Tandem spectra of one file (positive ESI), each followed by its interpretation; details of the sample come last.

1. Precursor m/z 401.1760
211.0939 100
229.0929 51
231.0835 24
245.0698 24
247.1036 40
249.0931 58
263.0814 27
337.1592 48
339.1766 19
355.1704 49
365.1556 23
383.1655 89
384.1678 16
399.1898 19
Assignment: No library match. Formula: undetermined. Losses from the precursor: H2O to 383.1655, 2 H2O to 365.1556, CH2O2 to 355.1704, CH2O2 + H2O to 337.1592. Retention 213 s.

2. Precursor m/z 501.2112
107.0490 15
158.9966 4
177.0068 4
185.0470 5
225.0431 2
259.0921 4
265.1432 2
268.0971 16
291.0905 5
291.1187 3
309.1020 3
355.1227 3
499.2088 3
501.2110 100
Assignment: Likely calcium adduct ion: CaC18H39NO12+. Retention 216 s.

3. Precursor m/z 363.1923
107.0484 2 C7H7O+
167.0702 4 C9H11O3+
205.0592 2 C10H9N2O3+
219.0774 3 C11H11N2O3+
220.0846 2
233.0923 13 C12H13N2O3+
234.0967 2
247.1079 4 C13H15N2O3+
289.1568 2 C16H21N2O3+ loss of C3H6O2
317.1862 1
345.1812 35 C19H25N2O4+ loss of H2O
346.1859 7
347.1941 4
363.1922 100 C19H27N2O5+ precursor
Assignment: Ion formula probably C19H27N2O5+. Retention 217 s.

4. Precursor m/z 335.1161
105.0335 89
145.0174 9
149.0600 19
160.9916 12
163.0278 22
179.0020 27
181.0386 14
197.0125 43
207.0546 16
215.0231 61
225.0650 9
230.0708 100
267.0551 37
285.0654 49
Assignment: Reads as metal adduct ion. Retention 222 s.

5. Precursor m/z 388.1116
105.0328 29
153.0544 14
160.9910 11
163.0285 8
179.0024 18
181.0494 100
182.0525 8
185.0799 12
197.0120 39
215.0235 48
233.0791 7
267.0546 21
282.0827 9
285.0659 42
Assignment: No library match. Ranked ion formulas (unconfirmed): C19H16F2N3O4+ 0.08. Retention 224 s.

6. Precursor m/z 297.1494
179.0019 23
195.0799 26 C14H11O+
197.0123 35
199.0752 45 C13H11O2+ loss of C6H10O
211.0755 77 C14H11O2+ loss of C5H10O
215.0233 46
219.0812 41 C16H11O+ loss of C3H10O2
223.0757 72 C15H11O2+ loss of C4H10O
237.0923 100 C16H13O2+ loss of C3H8O
238.0953 18
247.0860 36
251.1073 21 C17H15O2+ loss of C2H6O
279.1397 30 C19H19O2+ loss of H2O
297.1501 20 C19H21O3+ precursor
Assignment: Ion C19H21O3+, likely [M+H]+ of C19H20O3; structure open. Retention 225 s.

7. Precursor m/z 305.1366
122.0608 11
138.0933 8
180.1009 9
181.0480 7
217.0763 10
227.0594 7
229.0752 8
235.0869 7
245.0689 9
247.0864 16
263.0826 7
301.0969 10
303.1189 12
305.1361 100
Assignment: Ion formula probably C15H22NaO5+. A better scan would help confirm this. Retention 227 s.

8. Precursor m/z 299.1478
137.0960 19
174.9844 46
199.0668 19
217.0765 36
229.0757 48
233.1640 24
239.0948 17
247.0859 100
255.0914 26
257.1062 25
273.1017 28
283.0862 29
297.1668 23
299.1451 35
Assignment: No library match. Formula: undetermined. Losses from the precursor: C6H10O5 to 137.0960. Retention 227 s.

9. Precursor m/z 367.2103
167.0699 7 C9H11O3+
215.0230 4
233.1146 4
247.0869 5
251.1259 57 C14H19O4+
252.1296 5
291.1574 4 C17H23O4+ loss of C3H8O2
293.1360 9 C16H21O5+ loss of C4H10O
309.1709 6 C17H25O5+ loss of C3H6O
349.1994 22 C20H29O5+ loss of H2O
350.2019 4
365.1449 7
365.1945 33
367.2098 100 C20H31O6+ precursor
Assignment: Ion formula probably C20H31O6+. Retention 228 s.

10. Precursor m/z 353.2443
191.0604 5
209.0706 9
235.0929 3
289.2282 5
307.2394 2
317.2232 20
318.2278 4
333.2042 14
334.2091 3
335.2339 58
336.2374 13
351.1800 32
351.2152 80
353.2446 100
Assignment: Ion C19H33N2O4+, likely [M+H]+ of C19H32N2O4; structure open. Retention 228 s.

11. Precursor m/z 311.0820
92.0494 23 C6H6N+
108.0443 41 C6H6NO+
127.0503 4
141.0535 4
154.0614 12 C6H8N3O2+
155.0691 9
156.0117 42 C6H6NO2S+
156.0770 100 C6H10N3O2+
157.0801 6
173.0584 9
218.0235 8 C6H8N3O4S+ loss of C6H7N
230.0804 5
245.1042 13 C12H13N4O2+ loss of H2O2S
311.0821 19 C12H15N4O4S+ precursor
Assignment: [M+H]+ of C12H14N4O4S, probably Sulfadimethoxine, COc1cc(NS(=O)(=O)c2ccc(N)cc2)nc(OC)n1. Retention 231 s.
Ranked candidates for C12H14N4O4S [M+H]+: 79% Sulfadimethoxine, COc1cc(NS(=O)(=O)c2ccc(N)cc2)nc(OC)n1; 9% sulphamoprine, COc1cc(OC)nc(NS(=O)(=O)c2ccc(N)cc2)n1; 5% Sulfadoxine, COc1ncnc(NS(=O)(=O)c2ccc(N)cc2)c1OC; 7% none of these

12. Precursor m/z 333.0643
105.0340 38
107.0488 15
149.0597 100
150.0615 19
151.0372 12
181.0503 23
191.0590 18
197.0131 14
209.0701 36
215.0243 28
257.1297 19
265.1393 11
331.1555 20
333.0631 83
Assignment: Reads as inorganic or metal-containing ion. A better scan would help confirm this. Retention 232 s.

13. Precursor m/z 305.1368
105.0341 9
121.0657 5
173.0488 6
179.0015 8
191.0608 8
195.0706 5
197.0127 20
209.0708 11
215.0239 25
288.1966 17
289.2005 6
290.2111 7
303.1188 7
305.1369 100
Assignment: Ion formula probably C15H22NaO5+. A better scan would help confirm this. Retention 232 s.

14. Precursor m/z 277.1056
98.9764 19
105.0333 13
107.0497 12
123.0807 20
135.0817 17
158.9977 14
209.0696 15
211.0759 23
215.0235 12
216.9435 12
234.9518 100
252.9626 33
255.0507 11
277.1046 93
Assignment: Reads as inorganic or metal-containing ion. A better scan would help confirm this. Retention 233 s.

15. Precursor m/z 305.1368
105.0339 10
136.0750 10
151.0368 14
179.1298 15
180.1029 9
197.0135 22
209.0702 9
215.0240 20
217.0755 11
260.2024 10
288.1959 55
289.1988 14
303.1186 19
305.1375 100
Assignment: Ion formula probably C15H22NaO5+. A better scan would help confirm this. Retention 233 s.

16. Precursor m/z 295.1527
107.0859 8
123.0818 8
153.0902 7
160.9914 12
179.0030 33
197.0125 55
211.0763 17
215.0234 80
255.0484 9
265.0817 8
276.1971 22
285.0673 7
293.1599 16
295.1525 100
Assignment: Ion formula probably C16H23O5+. A better scan would help confirm this. Much of the strong signal is not assigned to this ion. Retention 234 s.

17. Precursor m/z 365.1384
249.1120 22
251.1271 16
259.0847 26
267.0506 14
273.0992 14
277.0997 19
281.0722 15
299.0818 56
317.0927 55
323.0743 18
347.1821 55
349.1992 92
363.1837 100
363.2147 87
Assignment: The ion is C20H22NaO5+. Another ion of the same compound would help confirm this. Retention 237 s.

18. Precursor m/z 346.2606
60.0453 45 C2H6NO+
95.0854 36 C7H11+
99.0793 39 C6H11O+
109.1009 55 C8H13+
125.0960 78 C8H13O+
142.1240 88 C8H16NO+
155.1062 72 C9H15O2+
160.1335 79 C8H18NO2+
173.1167 58 C9H17O3+
184.1328 100 C10H18NO2+
196.1337 84
214.1442 37 C11H20NO3+
344.3167 56
346.2586 63 C18H36NO5+ precursor
Assignment: Ion C18H36NO5+, likely [M+H]+ of C18H35NO5; structure open. Retention 240 s.

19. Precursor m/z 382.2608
123.0419 4
167.0699 3 C9H11O3+
179.1291 5 C8H19O4+
220.0972 4
229.0725 3
261.1255 3
262.2170 5 C17H28NO+
290.2125 67 C18H28NO2+ loss of C3H8O3
291.2167 11
308.2225 17 C18H30NO3+ loss of C3H6O2
309.2256 4
379.2115 4
380.2166 5
382.2600 100 C21H36NO5+ precursor
Assignment: Ion C21H36NO5+, likely [M+H]+ of C21H35NO5; structure open. A better scan would help confirm this. Retention 243 s.

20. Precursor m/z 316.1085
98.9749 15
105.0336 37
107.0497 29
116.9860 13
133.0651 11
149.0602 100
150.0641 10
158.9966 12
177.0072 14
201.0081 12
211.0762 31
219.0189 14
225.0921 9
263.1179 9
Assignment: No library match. Formula: undetermined. Retention 245 s.

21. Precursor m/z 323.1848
105.0688 3
109.0644 2
157.1020 2 C12H13+
215.0244 3
249.1461 14
250.1521 2
301.0985 3
305.1729 6 C16H26NaO4+ loss of H2O
306.2030 2
307.1883 3
321.1268 2
321.1683 13
321.2060 2
323.1839 100 C16H28NaO5+ precursor
Assignment: Ion formula probably C16H28NaO5+. A better scan would help confirm this. Retention 247 s.

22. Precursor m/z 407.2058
107.0494 17 C7H7O+
167.0685 5 C7H12NaO3+
191.1553 5
219.1492 19
233.1157 9
237.1603 48
251.1264 92
252.1304 14
265.1424 9
293.1364 21
389.1942 11 C20H30NaO6+ loss of H2O
405.1918 30
405.2269 23
407.2057 100 C20H32NaO7+ precursor
Assignment: Ion C20H32NaO7+, likely [M+Na]+ of C20H32O7; structure open. A better scan would help confirm this. Retention 249 s.

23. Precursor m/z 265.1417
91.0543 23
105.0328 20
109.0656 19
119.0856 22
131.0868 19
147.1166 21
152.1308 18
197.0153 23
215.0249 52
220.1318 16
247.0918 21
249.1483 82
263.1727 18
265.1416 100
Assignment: The ion is C15H21O4+. A better scan would help confirm this. Much of the strong signal is not assigned to this ion. Retention 255 s.

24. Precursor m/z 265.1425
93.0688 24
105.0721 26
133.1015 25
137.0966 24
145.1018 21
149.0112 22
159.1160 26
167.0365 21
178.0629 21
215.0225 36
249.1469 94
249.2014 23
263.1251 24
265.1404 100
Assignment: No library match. Formula: undetermined. Losses from the precursor: C5H8O4 to 133.1015. Retention 258 s.

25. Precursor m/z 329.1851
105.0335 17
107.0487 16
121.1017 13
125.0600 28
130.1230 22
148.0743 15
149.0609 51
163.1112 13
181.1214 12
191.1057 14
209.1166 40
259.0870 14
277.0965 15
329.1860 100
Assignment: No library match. Ranked ion formulas (unconfirmed): C19H25N2O3+ 0.19. Retention 259 s.

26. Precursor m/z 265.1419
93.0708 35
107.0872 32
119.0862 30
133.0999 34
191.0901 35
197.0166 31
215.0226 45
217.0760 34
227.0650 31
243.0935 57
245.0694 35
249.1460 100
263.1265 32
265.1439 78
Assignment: The ion is C15H21O4+. A better scan would help confirm this. Much of the strong signal is not assigned to this ion. Retention 260 s.

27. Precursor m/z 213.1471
77.0389 11 C6H5+
84.9605 5
91.0542 7 C7H7+
93.0704 6 C7H9+
95.0497 10 C6H7O+
105.0336 100 C7H5O+
105.0697 7 C8H9+
106.0361 7
133.1026 5 C10H13+ loss of C2H8O3
135.1172 6 C10H15+ loss of C2H6O3
149.0603 40
185.0495 5
187.0315 6
203.0576 6
Assignment: Ion formula probably C12H21O3+. A better scan would help confirm this. Retention 262 s.

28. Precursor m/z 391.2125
83.0855 5 C6H11+
97.1021 5 C7H13+
111.0807 5 C7H11O+
125.0977 8 C8H13O+
157.0867 6 C8H13O3+
175.0967 5 C8H15O4+
189.1112 5 C9H17O4+
213.1146 5 C11H17O4+
217.1449 9 C11H21O4+
231.1254 5 C11H19O5+
245.1391 7
373.2224 9
389.1955 23
391.2117 100 C20H32NaO6+ precursor
Assignment: Ion formula probably C20H32NaO6+. Retention 263 s.

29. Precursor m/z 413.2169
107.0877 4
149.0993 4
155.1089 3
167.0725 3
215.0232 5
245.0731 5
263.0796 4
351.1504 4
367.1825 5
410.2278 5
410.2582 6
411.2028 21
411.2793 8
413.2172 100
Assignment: Ion formula probably C19H34NaO8+. Another ion of the same compound would help confirm this. Retention 264 s.

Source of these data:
Source: Homo sapiens
Acquired on: impact
Study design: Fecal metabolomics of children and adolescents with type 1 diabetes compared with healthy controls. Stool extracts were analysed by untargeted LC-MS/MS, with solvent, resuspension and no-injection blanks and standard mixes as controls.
Sample metadata: material: feces; clinical group: type 1 diabetes; method: C18 reverse phase, positive ESI, Bruker Maxis Impact; extract: methanol-water (1:1)
Dataset: SEED Grants - - Fecal
